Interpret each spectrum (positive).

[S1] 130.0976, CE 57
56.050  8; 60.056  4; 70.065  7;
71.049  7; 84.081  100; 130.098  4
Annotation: Ion formula C5H12N3O+; adduct and structure open. May be an in-source fragment. The spectrum may be mixed. tR 9.5 min.

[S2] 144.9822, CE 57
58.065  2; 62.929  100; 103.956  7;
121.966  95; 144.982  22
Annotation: Likely inorganic or metal-containing ion. tR 9.2 min.

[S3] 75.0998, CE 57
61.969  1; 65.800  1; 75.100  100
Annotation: Ion formula probably C4H12N+. The selected precursor is its M+1 isotope peak. tR 8.4 min.

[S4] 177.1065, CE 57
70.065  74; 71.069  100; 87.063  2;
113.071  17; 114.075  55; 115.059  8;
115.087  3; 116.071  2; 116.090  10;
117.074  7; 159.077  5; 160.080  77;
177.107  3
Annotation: Ion formula C6H14N3O3+; adduct and structure open. The selected precursor is its M+1 isotope peak. tR 8.8 min.

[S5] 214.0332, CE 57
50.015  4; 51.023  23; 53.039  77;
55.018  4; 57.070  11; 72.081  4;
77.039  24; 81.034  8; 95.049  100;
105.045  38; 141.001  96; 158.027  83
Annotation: Candidate ion formulas, none certain: C9H9FNO2S+ (score 0.10, explains 87%). Small ions: 81.034 C5H5O+, 53.039 C4H5+, 51.023 C4H3+. The spectrum may be mixed. tR 11.0 min.

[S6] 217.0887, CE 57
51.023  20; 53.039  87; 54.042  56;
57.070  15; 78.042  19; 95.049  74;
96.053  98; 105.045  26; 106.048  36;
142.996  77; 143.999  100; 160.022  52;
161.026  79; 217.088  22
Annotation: Likely magnesium adduct ion: MgC4H16N3O4Na+. tR 12.0 min.

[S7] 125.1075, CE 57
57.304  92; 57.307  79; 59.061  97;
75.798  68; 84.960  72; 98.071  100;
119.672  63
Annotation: Ion formula C7H13N2+; adduct and structure open. A better scan would help confirm this. Much of the strong signal is not assigned to this ion. tR 7.4 min.

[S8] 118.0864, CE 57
50.015  5; 51.023  26 (C4H3+ (loss of CH9NO2)); 53.039  71 (C4H5+ (loss of CH7NO2));
55.018  3; 55.055  13 (C4H7+ (loss of CH5NO2)); 58.065  9 (C3H8N+ (loss of C2H4O2));
59.073  3; 72.081  59 (C4H10N+ (loss of CH2O2)); 77.039  17;
81.034  9; 86.097  3; 95.049  100;
105.045  41; 118.086  19 (C5H12NO2+ (precursor))
Annotation: Ion formula C5H12NO2+; adduct and structure open. The spectrum may be mixed. tR 5.3 min.

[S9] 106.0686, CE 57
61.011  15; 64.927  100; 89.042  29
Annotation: Mass differences fit NH3 to 89.042, C2H7N to 61.011. tR 5.0 min.

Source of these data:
Species named by the depositors: Eggerthella lenta
MS platform: Thermo Q Exactive HF hybrid Orbitrap
Run details: time: 44; time point: TP3; material: Bacterial culture supernatant; chromatography: HILIC; ACQUITY UPLC BEH Amide (150 x 2.1mm,1.7um); arg group: R; sample: R_c_TP3i_1
Data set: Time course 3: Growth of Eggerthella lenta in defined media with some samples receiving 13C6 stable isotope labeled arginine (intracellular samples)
